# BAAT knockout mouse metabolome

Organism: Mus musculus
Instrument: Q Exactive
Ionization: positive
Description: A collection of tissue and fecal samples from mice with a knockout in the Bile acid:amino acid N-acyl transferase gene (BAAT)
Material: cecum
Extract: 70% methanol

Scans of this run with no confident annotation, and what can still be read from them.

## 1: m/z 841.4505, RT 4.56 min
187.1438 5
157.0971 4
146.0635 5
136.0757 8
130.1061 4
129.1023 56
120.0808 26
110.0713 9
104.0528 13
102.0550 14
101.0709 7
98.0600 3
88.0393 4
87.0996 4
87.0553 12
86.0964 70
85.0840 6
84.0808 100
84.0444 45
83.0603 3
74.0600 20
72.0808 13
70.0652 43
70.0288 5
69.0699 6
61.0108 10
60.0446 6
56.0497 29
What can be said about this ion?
Small ions: 136.0757 C8H10NO+, 129.1023 C6H13N2O+, 120.0808 C8H10N+, 110.0713 C5H8N3+, 102.0550 C4H8NO2+, 101.0709 C4H9N2O+, 87.0553 C3H7N2O+, 86.0964 C5H12N+, 84.0808 C5H10N+, 84.0444 C4H6NO+, 74.0600 C3H8NO+, 72.0808 C4H10N+, 70.0652 C4H8N+, 69.0699 C5H9+, 60.0446 C2H6NO+, 56.0497 C3H6N+. Often a marker: 120.0808 (phenylalanine immonium), 86.0964 (leucine or isoleucine immonium), 84.0808 (lysine or pipecolate immonium); isomers are possible.

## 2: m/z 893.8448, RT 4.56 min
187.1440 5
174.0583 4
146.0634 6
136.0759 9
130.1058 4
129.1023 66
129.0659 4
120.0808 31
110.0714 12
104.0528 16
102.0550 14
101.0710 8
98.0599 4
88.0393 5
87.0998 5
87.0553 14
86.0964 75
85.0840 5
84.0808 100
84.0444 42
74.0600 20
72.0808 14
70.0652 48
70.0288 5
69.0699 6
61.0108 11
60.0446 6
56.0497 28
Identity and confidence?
Small ions: 136.0759 C8H10NO+, 129.1023 C6H13N2O+, 120.0808 C8H10N+, 110.0714 C5H8N3+, 102.0550 C4H8NO2+, 101.0710 C4H9N2O+, 87.0553 C3H7N2O+, 86.0964 C5H12N+, 84.0808 C5H10N+, 84.0444 C4H6NO+, 74.0600 C3H8NO+, 72.0808 C4H10N+, 70.0652 C4H8N+, 70.0288 C3H4NO+, 69.0699 C5H9+, 60.0446 C2H6NO+, 56.0497 C3H6N+. Often a marker: 120.0808 (phenylalanine immonium), 86.0964 (leucine or isoleucine immonium), 84.0808 (lysine or pipecolate immonium); isomers are possible.

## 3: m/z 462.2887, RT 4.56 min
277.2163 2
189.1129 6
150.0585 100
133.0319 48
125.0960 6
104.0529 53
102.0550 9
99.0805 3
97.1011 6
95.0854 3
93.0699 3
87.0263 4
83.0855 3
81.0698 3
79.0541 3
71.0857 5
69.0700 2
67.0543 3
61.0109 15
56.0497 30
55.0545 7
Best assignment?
Tentative composition C23H44NO6S+.
Peak formulas, by exact mass: 55.0545: C4H7+; 56.0497: C3H6N+; 61.0109: C2H5S+; 71.0857: C5H11+; 87.0263: C4H7S+; 97.1011: C7H13+; 102.0550: C4H8NO2+; 104.0529: C4H10NS+; 125.0960: C8H13O+; 133.0319: C5H9O2S+; 150.0585: C5H12NO2S+; 189.1129: C9H17O4+

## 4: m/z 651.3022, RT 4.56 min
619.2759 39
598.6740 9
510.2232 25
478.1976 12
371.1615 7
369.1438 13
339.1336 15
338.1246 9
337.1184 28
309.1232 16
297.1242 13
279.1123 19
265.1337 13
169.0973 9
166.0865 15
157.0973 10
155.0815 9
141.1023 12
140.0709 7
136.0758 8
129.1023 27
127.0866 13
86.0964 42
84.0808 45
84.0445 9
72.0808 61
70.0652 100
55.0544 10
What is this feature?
Ion C34H43N4O9+, likely [M+H]+ of C34H42N4O9; structure open.
Peak formulas, by exact mass: 55.0544: C4H7+; 70.0652: C4H8N+; 72.0808: C4H10N+; 84.0445: C4H6NO+; 84.0808: C5H10N+; 86.0964: C5H12N+; 127.0866: C6H11N2O+; 129.1023: C6H13N2O+; 136.0758: C8H10NO+; 140.0709: C7H10NO2+; 141.1023: C7H13N2O+; 155.0815: C7H11N2O2+; 157.0973: C7H13N2O2+; 166.0865: C9H12NO2+; 169.0973: C8H13N2O2+; 265.1337: C17H17N2O+; 279.1123: C17H15N2O2+; 297.1242: C17H17N2O3+; 309.1232: C18H17N2O3+; 337.1184: C19H17N2O4+; 339.1336: C19H19N2O4+; 369.1438: C20H21N2O5+; 371.1615: C20H23N2O5+; 478.1976: C26H28N3O6+; 510.2232: C27H32N3O7+; 619.2759: C33H39N4O8+

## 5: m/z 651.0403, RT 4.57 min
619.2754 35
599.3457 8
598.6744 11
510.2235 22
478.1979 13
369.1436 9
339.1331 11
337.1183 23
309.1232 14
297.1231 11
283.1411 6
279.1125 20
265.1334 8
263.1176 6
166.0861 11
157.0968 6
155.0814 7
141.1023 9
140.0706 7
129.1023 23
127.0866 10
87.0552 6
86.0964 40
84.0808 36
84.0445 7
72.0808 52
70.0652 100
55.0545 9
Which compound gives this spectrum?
Small ions: 155.0814 C7H11N2O2+, 141.1023 C7H13N2O+, 140.0706 C7H10NO2+, 129.1023 C6H13N2O+, 127.0866 C6H11N2O+, 87.0552 C3H7N2O+, 86.0964 C5H12N+, 84.0808 C5H10N+, 84.0445 C4H6NO+, 72.0808 C4H10N+, 70.0652 C4H8N+, 55.0545 C4H7+. Often a marker: 86.0964 (leucine or isoleucine immonium), 84.0808 (lysine or pipecolate immonium), 70.0652 (proline immonium); isomers are possible.

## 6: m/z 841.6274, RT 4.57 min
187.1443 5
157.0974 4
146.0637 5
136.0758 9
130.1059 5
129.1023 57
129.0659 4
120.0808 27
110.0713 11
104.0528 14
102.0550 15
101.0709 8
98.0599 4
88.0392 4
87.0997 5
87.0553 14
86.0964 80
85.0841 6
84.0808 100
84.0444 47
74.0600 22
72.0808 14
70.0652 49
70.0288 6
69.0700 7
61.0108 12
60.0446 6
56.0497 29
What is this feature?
Small ions: 136.0758 C8H10NO+, 129.1023 C6H13N2O+, 120.0808 C8H10N+, 110.0713 C5H8N3+, 102.0550 C4H8NO2+, 101.0709 C4H9N2O+, 87.0553 C3H7N2O+, 86.0964 C5H12N+, 84.0808 C5H10N+, 84.0444 C4H6NO+, 74.0600 C3H8NO+, 72.0808 C4H10N+, 70.0652 C4H8N+, 70.0288 C3H4NO+, 69.0700 C5H9+, 60.0446 C2H6NO+, 56.0497 C3H6N+. Often a marker: 120.0808 (phenylalanine immonium), 86.0964 (leucine or isoleucine immonium), 84.0808 (lysine or pipecolate immonium); isomers are possible.

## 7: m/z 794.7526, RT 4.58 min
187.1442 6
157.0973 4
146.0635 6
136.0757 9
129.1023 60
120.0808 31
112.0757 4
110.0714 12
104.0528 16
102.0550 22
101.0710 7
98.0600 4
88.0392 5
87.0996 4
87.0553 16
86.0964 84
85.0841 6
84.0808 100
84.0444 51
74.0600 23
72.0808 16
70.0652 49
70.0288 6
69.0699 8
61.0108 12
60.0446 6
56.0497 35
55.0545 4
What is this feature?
Small ions: 136.0757 C8H10NO+, 129.1023 C6H13N2O+, 120.0808 C8H10N+, 110.0714 C5H8N3+, 102.0550 C4H8NO2+, 101.0710 C4H9N2O+, 87.0553 C3H7N2O+, 86.0964 C5H12N+, 84.0808 C5H10N+, 84.0444 C4H6NO+, 74.0600 C3H8NO+, 72.0808 C4H10N+, 70.0652 C4H8N+, 70.0288 C3H4NO+, 69.0699 C5H9+, 60.0446 C2H6NO+, 56.0497 C3H6N+. Often a marker: 120.0808 (phenylalanine immonium), 86.0964 (leucine or isoleucine immonium), 84.0808 (lysine or pipecolate immonium); isomers are possible.

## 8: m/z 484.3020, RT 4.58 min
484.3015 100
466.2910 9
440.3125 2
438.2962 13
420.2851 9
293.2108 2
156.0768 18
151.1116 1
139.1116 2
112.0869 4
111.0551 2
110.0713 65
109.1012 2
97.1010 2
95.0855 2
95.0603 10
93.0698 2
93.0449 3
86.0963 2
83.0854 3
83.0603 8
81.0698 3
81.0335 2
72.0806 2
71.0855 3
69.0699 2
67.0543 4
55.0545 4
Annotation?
Ion C24H42N3O7+, likely [M+H]+ of C24H41N3O7; structure open. This scan alone may not settle the call.
Peak formulas, by exact mass: 55.0545: C4H7+; 67.0543: C5H7+; 71.0855: C5H11+; 81.0698: C6H9+; 83.0603: C4H7N2+; 83.0854: C6H11+; 93.0449: C5H5N2+; 95.0603: C5H7N2+; 110.0713: C5H8N3+; 112.0869: C5H10N3+; 156.0768: C6H10N3O2+; 420.2851: C23H38N3O4+; 438.2962: C23H40N3O5+; 466.2910: C24H40N3O6+; 484.3015: precursor

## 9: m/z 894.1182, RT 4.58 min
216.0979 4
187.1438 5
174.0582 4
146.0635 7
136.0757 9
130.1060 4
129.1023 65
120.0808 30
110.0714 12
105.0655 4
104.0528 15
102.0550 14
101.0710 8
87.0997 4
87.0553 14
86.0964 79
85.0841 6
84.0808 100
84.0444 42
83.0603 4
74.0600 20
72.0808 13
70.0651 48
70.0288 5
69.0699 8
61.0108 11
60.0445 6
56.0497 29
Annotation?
Small ions: 136.0757 C8H10NO+, 129.1023 C6H13N2O+, 120.0808 C8H10N+, 110.0714 C5H8N3+, 102.0550 C4H8NO2+, 101.0710 C4H9N2O+, 87.0553 C3H7N2O+, 86.0964 C5H12N+, 84.0808 C5H10N+, 84.0444 C4H6NO+, 74.0600 C3H8NO+, 72.0808 C4H10N+, 70.0651 C4H8N+, 69.0699 C5H9+, 60.0445 C2H6NO+, 56.0497 C3H6N+. Often a marker: 120.0808 (phenylalanine immonium), 86.0964 (leucine or isoleucine immonium), 84.0808 (lysine or pipecolate immonium); isomers are possible.

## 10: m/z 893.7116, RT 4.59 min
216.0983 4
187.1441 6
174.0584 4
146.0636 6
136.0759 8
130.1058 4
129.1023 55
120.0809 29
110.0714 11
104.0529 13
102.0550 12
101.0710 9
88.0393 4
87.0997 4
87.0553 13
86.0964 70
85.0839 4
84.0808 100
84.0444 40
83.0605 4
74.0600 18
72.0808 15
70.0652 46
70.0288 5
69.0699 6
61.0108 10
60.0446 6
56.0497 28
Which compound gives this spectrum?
Small ions: 136.0759 C8H10NO+, 129.1023 C6H13N2O+, 120.0809 C8H10N+, 110.0714 C5H8N3+, 102.0550 C4H8NO2+, 101.0710 C4H9N2O+, 87.0553 C3H7N2O+, 86.0964 C5H12N+, 84.0808 C5H10N+, 84.0444 C4H6NO+, 74.0600 C3H8NO+, 72.0808 C4H10N+, 70.0652 C4H8N+, 69.0699 C5H9+, 60.0446 C2H6NO+, 56.0497 C3H6N+. Often a marker: 120.0809 (phenylalanine immonium), 86.0964 (leucine or isoleucine immonium), 84.0808 (lysine or pipecolate immonium); isomers are possible.

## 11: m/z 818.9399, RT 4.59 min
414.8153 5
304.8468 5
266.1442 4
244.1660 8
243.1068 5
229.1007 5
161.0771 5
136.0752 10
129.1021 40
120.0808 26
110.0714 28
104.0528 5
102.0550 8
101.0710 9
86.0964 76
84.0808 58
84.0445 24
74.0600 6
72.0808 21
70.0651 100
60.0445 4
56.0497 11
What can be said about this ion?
Small ions: 129.1021 C6H13N2O+, 120.0808 C8H10N+, 110.0714 C5H8N3+, 102.0550 C4H8NO2+, 101.0710 C4H9N2O+, 86.0964 C5H12N+, 84.0808 C5H10N+, 84.0445 C4H6NO+, 74.0600 C3H8NO+, 72.0808 C4H10N+, 70.0651 C4H8N+, 56.0497 C3H6N+. Often a marker: 120.0808 (phenylalanine immonium), 110.0714 (histidine immonium), 86.0964 (leucine or isoleucine immonium); isomers are possible.

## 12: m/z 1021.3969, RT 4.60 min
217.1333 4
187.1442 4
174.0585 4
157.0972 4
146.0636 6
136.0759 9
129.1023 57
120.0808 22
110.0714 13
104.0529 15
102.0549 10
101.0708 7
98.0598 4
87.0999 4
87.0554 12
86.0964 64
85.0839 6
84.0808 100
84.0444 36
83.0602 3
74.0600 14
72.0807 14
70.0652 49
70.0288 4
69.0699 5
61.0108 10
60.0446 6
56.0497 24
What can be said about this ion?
Small ions: 136.0759 C8H10NO+, 129.1023 C6H13N2O+, 120.0808 C8H10N+, 110.0714 C5H8N3+, 102.0549 C4H8NO2+, 101.0708 C4H9N2O+, 87.0554 C3H7N2O+, 86.0964 C5H12N+, 84.0808 C5H10N+, 84.0444 C4H6NO+, 74.0600 C3H8NO+, 72.0807 C4H10N+, 70.0652 C4H8N+, 69.0699 C5H9+, 60.0446 C2H6NO+, 56.0497 C3H6N+. Often a marker: 120.0808 (phenylalanine immonium), 86.0964 (leucine or isoleucine immonium), 84.0808 (lysine or pipecolate immonium); isomers are possible.

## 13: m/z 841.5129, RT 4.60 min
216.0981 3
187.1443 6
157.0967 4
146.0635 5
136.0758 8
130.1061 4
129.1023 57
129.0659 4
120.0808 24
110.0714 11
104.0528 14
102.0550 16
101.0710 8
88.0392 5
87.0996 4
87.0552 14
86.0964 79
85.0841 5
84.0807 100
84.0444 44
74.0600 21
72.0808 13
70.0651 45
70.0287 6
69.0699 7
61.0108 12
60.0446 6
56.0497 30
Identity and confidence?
Small ions: 136.0758 C8H10NO+, 129.1023 C6H13N2O+, 120.0808 C8H10N+, 110.0714 C5H8N3+, 102.0550 C4H8NO2+, 101.0710 C4H9N2O+, 88.0392 C3H6NO2+, 87.0552 C3H7N2O+, 86.0964 C5H12N+, 84.0807 C5H10N+, 84.0444 C4H6NO+, 74.0600 C3H8NO+, 72.0808 C4H10N+, 70.0651 C4H8N+, 70.0287 C3H4NO+, 69.0699 C5H9+, 60.0446 C2H6NO+, 56.0497 C3H6N+. Often a marker: 120.0808 (phenylalanine immonium), 86.0964 (leucine or isoleucine immonium), 84.0807 (lysine or pipecolate immonium); isomers are possible.

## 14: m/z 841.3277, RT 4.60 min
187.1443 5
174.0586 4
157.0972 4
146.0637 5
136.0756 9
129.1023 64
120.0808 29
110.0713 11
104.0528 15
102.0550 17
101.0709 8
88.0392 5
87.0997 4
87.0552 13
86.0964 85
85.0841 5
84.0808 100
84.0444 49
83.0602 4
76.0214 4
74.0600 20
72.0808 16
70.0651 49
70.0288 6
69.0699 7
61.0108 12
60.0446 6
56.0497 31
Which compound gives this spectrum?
Small ions: 136.0756 C8H10NO+, 129.1023 C6H13N2O+, 120.0808 C8H10N+, 110.0713 C5H8N3+, 102.0550 C4H8NO2+, 101.0709 C4H9N2O+, 88.0392 C3H6NO2+, 87.0552 C3H7N2O+, 86.0964 C5H12N+, 84.0808 C5H10N+, 84.0444 C4H6NO+, 74.0600 C3H8NO+, 72.0808 C4H10N+, 70.0651 C4H8N+, 70.0288 C3H4NO+, 69.0699 C5H9+, 60.0446 C2H6NO+, 56.0497 C3H6N+. Often a marker: 120.0808 (phenylalanine immonium), 86.0964 (leucine or isoleucine immonium), 84.0808 (lysine or pipecolate immonium); isomers are possible.

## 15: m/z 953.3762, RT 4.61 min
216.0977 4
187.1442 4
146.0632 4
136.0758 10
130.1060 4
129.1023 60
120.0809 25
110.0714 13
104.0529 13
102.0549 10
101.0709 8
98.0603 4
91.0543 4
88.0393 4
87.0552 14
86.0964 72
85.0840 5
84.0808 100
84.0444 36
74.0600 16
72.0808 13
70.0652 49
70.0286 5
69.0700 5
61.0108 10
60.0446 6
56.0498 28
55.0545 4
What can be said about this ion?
Small ions: 136.0758 C8H10NO+, 129.1023 C6H13N2O+, 120.0809 C8H10N+, 110.0714 C5H8N3+, 102.0549 C4H8NO2+, 101.0709 C4H9N2O+, 87.0552 C3H7N2O+, 86.0964 C5H12N+, 84.0808 C5H10N+, 84.0444 C4H6NO+, 74.0600 C3H8NO+, 72.0808 C4H10N+, 70.0652 C4H8N+, 69.0700 C5H9+, 60.0446 C2H6NO+, 56.0498 C3H6N+. Often a marker: 120.0809 (phenylalanine immonium), 86.0964 (leucine or isoleucine immonium), 84.0808 (lysine or pipecolate immonium); isomers are possible.
